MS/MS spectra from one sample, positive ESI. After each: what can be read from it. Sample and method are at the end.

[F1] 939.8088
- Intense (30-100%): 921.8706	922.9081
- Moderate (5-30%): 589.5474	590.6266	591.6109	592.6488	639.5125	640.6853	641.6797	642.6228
Tentative composition C59H107N2O6+. This ion alone may not settle the call. Some main peaks are unassigned, so the spectrum may be mixed. Retention time: 27.6 min.

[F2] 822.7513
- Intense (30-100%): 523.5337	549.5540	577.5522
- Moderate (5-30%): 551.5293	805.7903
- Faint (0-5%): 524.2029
Tentative composition C51H100NO6+. A better scan would help confirm this. Retention time: 27.7 min.

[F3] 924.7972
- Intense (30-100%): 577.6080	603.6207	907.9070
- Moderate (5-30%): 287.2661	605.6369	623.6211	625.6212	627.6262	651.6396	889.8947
Ion formula C59H106NO6+; adduct and structure open. A better scan would help confirm this. Retention time: 27.8 min.

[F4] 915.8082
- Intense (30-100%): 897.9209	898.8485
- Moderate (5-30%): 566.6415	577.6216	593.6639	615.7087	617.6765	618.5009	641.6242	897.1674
Tentative composition C57H107N2O6+. This ion alone may not settle the call. Retention time: 27.8 min.

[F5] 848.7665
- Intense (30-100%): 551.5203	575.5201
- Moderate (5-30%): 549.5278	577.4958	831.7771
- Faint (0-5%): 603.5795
Ion formula C53H102NO6+; adduct and structure open. A better scan would help confirm this. Retention time: 27.8 min.

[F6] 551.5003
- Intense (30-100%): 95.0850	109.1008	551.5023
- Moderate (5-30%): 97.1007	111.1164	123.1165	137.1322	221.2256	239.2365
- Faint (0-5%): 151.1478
Ion formula C35H67O4+; adduct and structure open. Class: Glycerolipids. (p = 1.00). Retention time: 27.8 min.

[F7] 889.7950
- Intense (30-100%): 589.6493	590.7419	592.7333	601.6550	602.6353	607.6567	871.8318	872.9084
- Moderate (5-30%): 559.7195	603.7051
Ion formula C55H105N2O6+; adduct and structure open. This ion alone may not settle the call. Retention time: 27.8 min.

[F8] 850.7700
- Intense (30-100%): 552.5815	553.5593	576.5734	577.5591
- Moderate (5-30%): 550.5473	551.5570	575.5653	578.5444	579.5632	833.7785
Tentative composition C53H102NO6+. The selected precursor is its M+2 isotope peak. Retention time: 27.9 min.

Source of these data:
Species: Homo sapiens
Mass spectrometer: LTQ Velos ETD
Run details: method: LC-MS/MS lipidomics, positive mode; material: blood plasma
Data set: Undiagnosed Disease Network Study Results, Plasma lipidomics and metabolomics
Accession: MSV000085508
